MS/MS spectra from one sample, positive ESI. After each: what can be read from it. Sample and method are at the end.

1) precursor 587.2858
118.066	75 C8H8N+,
120.081	503 C8H10N+,
136.077	75 C8H10NO+,
146.062	80,
188.144	260 C13H18N+,
232.158	146 C14H20N2O+•,
259.143	75 C15H19N2O2+,
282.115	58 C20H14N2+•,
293.129	68 C18H17N2O2+,
329.149	86 C18H21N2O4+,
417.183	135 C25H25N2O4+,
458.209	81 C27H28N3O4+,
474.208	67 C32H28NO3+,
502.196	536 C28H28N3O6+,
503.199	189,
570.263	115 C33H36N3O6+,
585.121	124,
587.289	999 precursor
Interpretation: Likely formula C33H38N4O6 ([M+H]+, ion C33H39N4O6+). Likely class: Carboxylic acids and derivatives. Observed at 3.1 min.

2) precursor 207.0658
91.057	29,
104.056	20,
118.034	22,
119.049	206 C8H7O+,
132.017	21,
141.037	27,
145.022	22,
147.044	287 C9H7O2+,
149.028	21,
150.029	31,
157.039	92,
164.052	29,
174.030	20,
174.999	20,
175.039	633 C10H7O3+,
176.042	81,
179.069	56,
207.066	999 precursor
Interpretation: Tentatively Sinapic acid, COc1cc(C=CC(=O)O)cc(OC)c1O (C11H12O5, [M+H-H2O]+). A better scan would help confirm this. Observed at 2.9 min.
Ranked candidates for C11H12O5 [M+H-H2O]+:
55% Sinapic acid, COc1cc(C=CC(=O)O)cc(OC)c1O
45% something else

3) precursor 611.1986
85.029	130 C4H5O2+,
129.055	295 C6H9O3+,
143.070	139 C7H11O3+,
147.039	82,
153.019	215 C7H5O4+,
175.037	103,
177.055	551 C10H9O3+,
207.064	388,
219.102	346 C13H15O3+,
301.071	517 C16H13O6+,
302.078	93,
303.087	999 C16H15O6+,
304.086	166,
361.093	103 C18H17O8+,
369.100	90,
449.138	84,
463.119	133,
609.159	88
Interpretation: [M+H]+ of C28H34O15; probably Hesperidin, COc1ccc(C2CC(=O)c3c(O)cc(OC4OC(COC5OC(C)C(O)C(O)C5O)C(O)C(O)C4O)cc3O2)cc1O or a near isomer. Likely class: Flavonoids. Observed at 3.0 min.
Ranked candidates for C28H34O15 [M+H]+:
25% Hesperidin, COc1ccc(C2CC(=O)c3c(O)cc(OC4OC(COC5OC(C)C(O)C(O)C5O)C(O)C(O)C4O)cc3O2)cc1O
13% Neohesperidin, COc1ccc(C2CC(=O)c3c(O)cc(OC4OC(CO)C(O)C(O)C4OC4OC(C)C(O)C(O)C4O)cc3O2)cc1O
10% COc1ccc(C2CC(=O)c3c(O)cc(OC4OC(C)C(O)C(O)C4OC4OC(CO)C(O)C(O)C4O)cc3O2)cc1O
5% COc1ccc(C2CC(=O)c3c(O)cc(OC4OC(CO)C(OC5OC(C)C(O)C(O)C5O)C(O)C4O)cc3O2)cc1O
47% something else

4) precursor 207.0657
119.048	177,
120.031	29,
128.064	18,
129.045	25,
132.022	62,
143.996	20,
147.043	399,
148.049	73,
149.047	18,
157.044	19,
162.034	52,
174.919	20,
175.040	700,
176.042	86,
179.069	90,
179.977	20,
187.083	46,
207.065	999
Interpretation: The ion is C11H11O4+. A better scan would help confirm this. Observed at 2.7 min.

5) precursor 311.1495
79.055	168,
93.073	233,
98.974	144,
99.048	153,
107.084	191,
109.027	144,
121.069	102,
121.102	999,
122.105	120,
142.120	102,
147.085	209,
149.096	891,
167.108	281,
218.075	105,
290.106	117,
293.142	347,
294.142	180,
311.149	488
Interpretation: Tentative composition C16H23O6+. A better scan would help confirm this. Observed at 3.2 min.

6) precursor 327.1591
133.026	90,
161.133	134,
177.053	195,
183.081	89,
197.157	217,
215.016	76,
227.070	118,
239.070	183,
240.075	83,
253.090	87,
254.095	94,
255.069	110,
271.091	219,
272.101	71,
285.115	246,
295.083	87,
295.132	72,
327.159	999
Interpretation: Likely formula C20H22O4 ([M+H]+, ion C20H23O4+). Observed at 3.2 min.

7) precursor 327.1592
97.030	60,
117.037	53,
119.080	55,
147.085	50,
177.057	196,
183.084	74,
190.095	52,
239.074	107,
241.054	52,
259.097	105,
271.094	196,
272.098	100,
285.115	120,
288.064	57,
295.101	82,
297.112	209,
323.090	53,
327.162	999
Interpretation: Mass differences fit C5H8 to 259.097. No formula scored well. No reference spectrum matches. Observed at 3.2 min.

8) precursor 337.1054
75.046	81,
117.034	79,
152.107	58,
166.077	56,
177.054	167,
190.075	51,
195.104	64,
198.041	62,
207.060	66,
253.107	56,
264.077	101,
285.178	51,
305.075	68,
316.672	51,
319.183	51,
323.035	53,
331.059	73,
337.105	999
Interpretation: Tentative composition C18H18NaO5+. Observed at 3.1 min.

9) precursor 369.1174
81.033	65 C5H5O+,
119.050	185 C8H7O+,
127.035	84,
137.058	65,
143.054	75,
162.133	71,
175.038	605 C10H7O3+,
201.011	71,
207.065	999 C11H11O4+,
243.027	67,
285.108	65,
299.130	112,
317.126	128,
348.113	75,
351.108	114 C17H19O8+,
356.084	67,
357.076	137,
369.114	204
Interpretation: Likely formula C17H20O9 ([M+H]+, ion C17H21O9+). Observed at 2.8 min.

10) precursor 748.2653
167.068	323,
177.054	355,
181.050	511 C9H9O4+,
181.089	266 C13H11N+•,
191.070	371 C11H11O3+,
195.059	146,
205.083	171,
207.073	171,
209.082	999,
235.091	152,
327.123	257 C19H19O5+,
344.126	155 C19H20O6+•,
355.118	380 C20H19O6+,
385.122	149 C28H17O2+,
417.104	209 C17H21O12+,
417.149	824,
418.179	162,
459.165	155 C24H27O9+
Interpretation: Tentative composition C32H46NO19+. A better scan would help confirm this. Observed at 3.2 min.

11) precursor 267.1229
128.062	26,
129.072	41,
131.087	30,
141.071	30,
144.055	49,
159.082	141,
170.076	38,
171.077	27,
173.059	43,
187.076	99 C12H11O2+,
189.055	30,
189.093	29,
203.069	57,
204.078	67,
205.089	26,
219.097	61,
249.113	999 C14H17O4+,
250.115	115
Interpretation: Likely formula C14H18O5 ([M+H]+, ion C14H19O5+). A better scan would help confirm this. Observed at 2.7 min.

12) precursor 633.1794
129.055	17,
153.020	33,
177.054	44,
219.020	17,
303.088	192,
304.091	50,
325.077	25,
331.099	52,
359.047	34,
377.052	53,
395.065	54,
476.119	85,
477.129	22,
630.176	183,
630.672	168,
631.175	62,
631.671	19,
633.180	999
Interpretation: [M+Na]+ of C28H34O15; probably COc1cc(C2CC(=O)c3c(O)cc(OC4OC(CO)C(O)C(O)C4OC4OC(C)C(O)C(O)C4O)cc3O2)ccc1O or a near isomer. Observed at 2.9 min.

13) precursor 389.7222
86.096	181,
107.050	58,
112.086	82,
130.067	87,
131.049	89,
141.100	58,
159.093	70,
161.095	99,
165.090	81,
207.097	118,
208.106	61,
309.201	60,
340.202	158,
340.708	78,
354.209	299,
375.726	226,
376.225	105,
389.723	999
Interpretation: Low-mass fragments fit 86.096 C5H12N+. Commonly read as 86.096 (leucine or isoleucine immonium), though other structures fit. No formula scored well. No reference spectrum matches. Observed at 3.1 min.

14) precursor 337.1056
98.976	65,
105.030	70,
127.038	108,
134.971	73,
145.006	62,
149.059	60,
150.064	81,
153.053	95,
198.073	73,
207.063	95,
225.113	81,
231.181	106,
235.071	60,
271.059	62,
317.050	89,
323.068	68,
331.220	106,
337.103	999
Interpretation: Tentative composition C18H18NaO5+. Observed at 3.1 min.

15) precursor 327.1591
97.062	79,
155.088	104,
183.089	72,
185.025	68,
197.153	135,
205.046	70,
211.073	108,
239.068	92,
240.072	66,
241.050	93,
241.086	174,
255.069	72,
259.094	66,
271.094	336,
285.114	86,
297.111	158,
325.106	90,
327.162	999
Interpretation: No formula scored well. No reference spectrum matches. Observed at 3.2 min.

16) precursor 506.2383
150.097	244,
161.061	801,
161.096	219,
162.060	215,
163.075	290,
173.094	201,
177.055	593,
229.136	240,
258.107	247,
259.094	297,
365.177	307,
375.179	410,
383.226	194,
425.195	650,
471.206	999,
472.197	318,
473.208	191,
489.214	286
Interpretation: Tentative composition C26H36NO9+. A better scan would help confirm this. Observed at 2.8 min.

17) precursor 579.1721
129.054	35,
147.044	23,
153.020	65,
154.023	20,
177.054	85 C10H9O3+,
271.004	22,
271.061	999 C15H11O5+,
272.064	133,
273.076	235 C15H13O5+,
274.079	51,
433.114	307 C21H21O10+,
434.118	49,
435.123	24,
579.172	181 precursor
Interpretation: [M+H]+ of C27H30O14; a weak lead is Isorhoifolin, CC1OC(OCC2OC(Oc3cc(O)c4c(=O)cc(-c5ccc(O)cc5)oc4c3)C(O)C(O)C2O)C(O)C(O)C1O or something close to it. Observed at 2.8 min.
Ranked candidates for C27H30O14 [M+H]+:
66% Isorhoifolin, CC1OC(OCC2OC(Oc3cc(O)c4c(=O)cc(-c5ccc(O)cc5)oc4c3)C(O)C(O)C2O)C(O)C(O)C1O
34% something else

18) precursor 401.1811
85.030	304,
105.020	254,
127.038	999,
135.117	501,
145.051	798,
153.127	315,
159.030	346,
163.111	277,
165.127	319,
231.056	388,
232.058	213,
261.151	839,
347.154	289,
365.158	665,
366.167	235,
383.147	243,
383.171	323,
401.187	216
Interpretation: Tentative composition C19H29O9+. A better scan would help confirm this. Observed at 2.8 min.

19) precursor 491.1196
117.034	39,
145.028	171 C9H5O2+,
147.046	36,
175.040	183,
177.054	999 C10H9O3+,
178.058	121,
179.073	35,
181.958	40,
207.064	645,
208.067	122,
209.066	40,
219.072	38,
233.953	37,
259.089	40,
276.083	48,
369.130	67,
391.068	38,
409.111	99
Interpretation: The ion is C23H23O12+. A better scan would help confirm this. Observed at 3.0 min.

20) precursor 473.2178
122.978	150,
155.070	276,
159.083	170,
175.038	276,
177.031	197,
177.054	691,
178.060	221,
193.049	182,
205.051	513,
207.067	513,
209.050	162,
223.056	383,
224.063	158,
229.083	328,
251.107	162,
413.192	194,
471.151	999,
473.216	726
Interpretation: Tentative composition C26H33O8+. A better scan would help confirm this. Observed at 3.2 min.

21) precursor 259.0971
86.052	17,
171.078	16,
173.065	18,
177.056	34 C10H9O3+,
189.055	58 C11H9O3+,
199.077	19,
202.025	14,
203.028	15,
205.049	76 C11H9O4+,
217.048	88,
218.057	17 C12H10O4+•,
227.073	30,
229.051	172 C13H9O4+,
229.085	23 C14H13O3+,
237.092	14,
242.089	14,
243.061	30,
259.097	999 precursor
Interpretation: Likely formula C15H14O4 ([M+H]+, ion C15H15O4+). A better scan would help confirm this. Observed at 3.2 min.

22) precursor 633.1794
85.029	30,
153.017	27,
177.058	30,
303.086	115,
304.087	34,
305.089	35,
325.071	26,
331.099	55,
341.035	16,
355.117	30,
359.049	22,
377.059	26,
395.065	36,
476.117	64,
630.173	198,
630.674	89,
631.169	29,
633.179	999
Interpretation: The ion is C28H34NaO15+. Observed at 2.9 min.

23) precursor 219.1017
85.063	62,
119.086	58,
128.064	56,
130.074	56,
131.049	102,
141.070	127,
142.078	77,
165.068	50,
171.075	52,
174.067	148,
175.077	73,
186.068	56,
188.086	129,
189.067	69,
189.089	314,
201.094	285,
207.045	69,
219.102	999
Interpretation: Likely formula C13H14O3 ([M+H]+, ion C13H15O3+). Observed at 2.7 min.

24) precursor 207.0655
91.052	30,
119.050	190 C8H7O+,
131.047	43,
147.043	506,
148.052	68 C9H8O2+•,
149.027	37,
157.030	35,
162.010	42,
164.047	57 C9H8O3+•,
175.039	464 C10H7O3+,
179.067	155,
180.075	42,
187.082	99,
189.093	23,
193.050	35 C10H9O4+,
207.066	999 precursor
Interpretation: The ion is C11H11O4+. A better scan would help confirm this. Observed at 2.7 min.

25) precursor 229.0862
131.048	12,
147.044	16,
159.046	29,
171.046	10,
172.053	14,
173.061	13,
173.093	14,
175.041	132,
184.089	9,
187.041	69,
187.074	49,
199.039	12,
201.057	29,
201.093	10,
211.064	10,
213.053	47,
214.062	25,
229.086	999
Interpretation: The ion is C14H13O3+. A better scan would help confirm this. Observed at 3.0 min.

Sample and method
Source: Citrus sinensis
Instrument: maXis 4G
Preparation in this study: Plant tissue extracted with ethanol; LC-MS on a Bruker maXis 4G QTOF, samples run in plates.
Genotype: rootstock: Swingle
Health: Sick
Material: Budwood
Hlb disease rating: 4
Strain: Valencia
Study: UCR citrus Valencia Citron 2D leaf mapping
